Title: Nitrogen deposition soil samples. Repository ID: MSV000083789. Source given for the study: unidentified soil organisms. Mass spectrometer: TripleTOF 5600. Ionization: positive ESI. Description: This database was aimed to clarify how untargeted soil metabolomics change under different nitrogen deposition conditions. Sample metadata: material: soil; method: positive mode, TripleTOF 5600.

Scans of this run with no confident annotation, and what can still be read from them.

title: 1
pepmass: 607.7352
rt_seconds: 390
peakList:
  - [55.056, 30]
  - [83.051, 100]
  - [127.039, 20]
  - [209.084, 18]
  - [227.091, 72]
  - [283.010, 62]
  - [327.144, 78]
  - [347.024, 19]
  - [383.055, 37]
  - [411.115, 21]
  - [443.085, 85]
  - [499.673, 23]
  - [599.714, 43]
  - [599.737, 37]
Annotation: By mass alone: 83.051 C5H7O+, 55.056 C4H7+.

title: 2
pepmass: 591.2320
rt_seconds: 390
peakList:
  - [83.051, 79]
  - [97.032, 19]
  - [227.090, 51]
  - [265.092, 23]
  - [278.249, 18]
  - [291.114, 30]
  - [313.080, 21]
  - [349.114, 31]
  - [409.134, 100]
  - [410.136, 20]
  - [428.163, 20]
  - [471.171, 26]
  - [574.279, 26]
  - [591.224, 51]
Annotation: By mass alone: 83.051 C5H7O+.

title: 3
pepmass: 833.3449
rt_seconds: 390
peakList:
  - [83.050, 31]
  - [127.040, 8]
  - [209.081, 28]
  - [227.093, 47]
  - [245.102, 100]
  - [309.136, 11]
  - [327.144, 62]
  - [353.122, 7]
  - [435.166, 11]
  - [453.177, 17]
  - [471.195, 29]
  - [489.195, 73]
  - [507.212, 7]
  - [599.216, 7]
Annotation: Tentative composition C38H57O20+.
Fragment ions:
  83.050 C5H7O+
  127.040 C6H7O3+
  209.081 C11H13O4+
  227.093 C11H15O5+
  245.102 C11H17O6+
  309.136 C16H21O6+
  327.144 C16H23O7+
  353.122 C17H21O8+
  435.166 C22H27O9+
  453.177 C22H29O10+
  489.195 C22H33O12+
  507.212 C22H35O13+
  599.216 C24H39O17+

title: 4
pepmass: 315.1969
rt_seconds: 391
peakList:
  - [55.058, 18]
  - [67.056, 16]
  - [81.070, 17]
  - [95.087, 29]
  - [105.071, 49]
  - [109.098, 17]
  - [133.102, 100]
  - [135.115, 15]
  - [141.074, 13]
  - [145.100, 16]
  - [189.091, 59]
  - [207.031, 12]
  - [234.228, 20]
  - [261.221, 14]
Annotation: Tentative composition C20H27O3+.
Fragment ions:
  81.070 C6H9+
  95.087 C7H11+
  105.071 C8H9+
  133.102 C10H13+
  145.100 C11H13+
  189.091 C12H13O2+

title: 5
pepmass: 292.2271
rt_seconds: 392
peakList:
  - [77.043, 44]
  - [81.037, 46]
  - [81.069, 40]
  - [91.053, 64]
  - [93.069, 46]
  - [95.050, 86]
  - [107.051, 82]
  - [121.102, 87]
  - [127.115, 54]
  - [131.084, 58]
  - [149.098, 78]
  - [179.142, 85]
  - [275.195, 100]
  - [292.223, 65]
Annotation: By mass alone: 121.102 C9H13+.

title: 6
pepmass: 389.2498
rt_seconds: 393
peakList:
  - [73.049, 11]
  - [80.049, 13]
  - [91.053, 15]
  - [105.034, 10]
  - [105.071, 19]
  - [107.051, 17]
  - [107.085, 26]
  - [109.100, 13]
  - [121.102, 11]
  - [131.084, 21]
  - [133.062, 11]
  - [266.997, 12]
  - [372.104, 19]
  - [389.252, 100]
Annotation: By mass alone: 121.102 C9H13+, 105.071 C8H9+.

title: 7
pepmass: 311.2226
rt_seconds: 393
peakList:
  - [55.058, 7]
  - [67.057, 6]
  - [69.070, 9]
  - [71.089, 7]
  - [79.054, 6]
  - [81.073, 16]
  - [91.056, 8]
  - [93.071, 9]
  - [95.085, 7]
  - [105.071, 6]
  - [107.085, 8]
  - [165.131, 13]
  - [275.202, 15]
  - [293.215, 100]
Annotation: C18H31O4+; most likely C18H30O4 as [M+H]+. No structure assigned.

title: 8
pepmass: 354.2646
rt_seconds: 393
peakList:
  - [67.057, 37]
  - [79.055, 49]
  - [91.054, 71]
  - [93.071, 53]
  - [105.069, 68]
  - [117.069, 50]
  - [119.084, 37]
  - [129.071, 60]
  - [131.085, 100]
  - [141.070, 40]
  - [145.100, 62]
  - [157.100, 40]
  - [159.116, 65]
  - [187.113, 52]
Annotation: C20H36NO4+; most likely C20H32O4 as [M+NH4]+. No structure assigned.
Fragment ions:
  79.055 C6H7+
  91.054 C7H7+
  93.071 C7H9+
  105.069 C8H9+
  117.069 C9H9+
  129.071 C10H9+
  131.085 C10H11+
  141.070 C11H9+
  157.100 C12H13+
  159.116 C12H15+
  187.113 C13H15O+

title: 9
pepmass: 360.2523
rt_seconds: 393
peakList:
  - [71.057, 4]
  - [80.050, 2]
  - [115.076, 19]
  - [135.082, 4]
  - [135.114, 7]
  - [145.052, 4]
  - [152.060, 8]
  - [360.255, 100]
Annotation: Tentative composition C20H35NNaO3+. This ion alone may not settle the call.
Fragment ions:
  80.050 C5H6N+
  115.076 C6H11O2+
  135.082 C9H11O+
  360.255 C20H35NNaO3+ precursor

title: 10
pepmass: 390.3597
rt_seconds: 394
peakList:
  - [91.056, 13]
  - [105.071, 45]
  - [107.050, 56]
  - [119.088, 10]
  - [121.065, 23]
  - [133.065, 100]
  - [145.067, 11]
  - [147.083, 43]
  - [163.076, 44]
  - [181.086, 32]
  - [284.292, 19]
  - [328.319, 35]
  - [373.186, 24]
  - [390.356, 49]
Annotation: Tentative composition C22H48NO4+.

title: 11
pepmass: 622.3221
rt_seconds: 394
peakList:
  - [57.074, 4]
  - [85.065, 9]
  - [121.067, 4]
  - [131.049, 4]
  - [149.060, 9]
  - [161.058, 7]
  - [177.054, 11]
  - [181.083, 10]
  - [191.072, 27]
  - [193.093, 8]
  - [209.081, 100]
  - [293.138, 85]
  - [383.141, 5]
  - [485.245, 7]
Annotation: Tentatively COc1cc(C(O)C(COC(=O)CC(C)C)Oc2c(OC)cc(C=CCOC(=O)CC(C)C)cc2OC)cc(OC)c1O or a related isomer (C32H44O11, [M+NH4]+).
Fragment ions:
  85.065 C5H9O+
  131.049 C9H7O+
  149.060 C9H9O2+
  177.054 C10H9O3+
  191.072 C11H11O3+
  209.081 C11H13O4+
  293.138 C16H21O5+
Possible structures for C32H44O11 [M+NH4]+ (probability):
  COc1cc(C(O)C(COC(=O)CC(C)C)Oc2c(OC)cc(C=CCOC(=O)CC(C)C)cc2OC)cc(OC)c1O 0.34
  COc1cc(C(OC(=O)CC(C)C)C(C)Oc2c(OC)cc(C(O)C(C)OC(=O)CC(C)C)cc2OC)cc2c1OCO2 (in silico) 0.03
  not listed 0.63

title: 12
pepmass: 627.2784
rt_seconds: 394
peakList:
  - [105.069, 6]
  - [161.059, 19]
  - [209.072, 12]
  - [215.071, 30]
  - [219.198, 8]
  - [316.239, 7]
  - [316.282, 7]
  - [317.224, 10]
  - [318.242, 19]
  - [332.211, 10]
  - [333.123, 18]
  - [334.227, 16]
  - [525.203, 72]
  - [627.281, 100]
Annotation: C32H44NaO11+; most likely C32H44O11 as [M+Na]+. No structure assigned. A better scan would help confirm this.
Fragment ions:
  105.069 C8H9+
  161.059 C8H10NaO2+
  215.071 C13H11O3+
  219.198 C12H27O3+
  627.281 C32H44NaO11+ precursor
Possible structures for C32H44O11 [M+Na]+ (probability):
  COc1cc(C(O)C(COC(=O)CC(C)C)Oc2c(OC)cc(C=CCOC(=O)CC(C)C)cc2OC)cc(OC)c1O 0.48
  not listed 0.52

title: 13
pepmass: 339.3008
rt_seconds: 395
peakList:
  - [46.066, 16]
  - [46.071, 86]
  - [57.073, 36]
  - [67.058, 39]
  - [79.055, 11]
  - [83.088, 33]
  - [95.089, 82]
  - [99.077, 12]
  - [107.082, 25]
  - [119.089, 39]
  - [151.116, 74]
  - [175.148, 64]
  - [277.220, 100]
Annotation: By mass alone: 79.055 C6H7+, 46.066 C2H8N+.

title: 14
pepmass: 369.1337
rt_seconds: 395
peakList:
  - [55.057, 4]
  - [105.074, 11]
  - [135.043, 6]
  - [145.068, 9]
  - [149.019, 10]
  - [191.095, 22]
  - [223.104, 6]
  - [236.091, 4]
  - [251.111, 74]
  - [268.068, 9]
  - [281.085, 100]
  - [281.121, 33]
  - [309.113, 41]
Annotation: Tentative composition C21H21O6+. A better scan would help confirm this. Much of the strong signal is not assigned to this ion.

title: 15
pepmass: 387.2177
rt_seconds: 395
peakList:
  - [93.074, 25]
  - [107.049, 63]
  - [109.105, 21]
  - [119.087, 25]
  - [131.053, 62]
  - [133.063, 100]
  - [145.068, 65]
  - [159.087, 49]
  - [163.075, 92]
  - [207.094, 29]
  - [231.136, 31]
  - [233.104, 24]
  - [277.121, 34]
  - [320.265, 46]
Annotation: Composition C23H31O5+; not identified further. This ion alone may not settle the call. Much of the strong signal is not assigned to this ion.
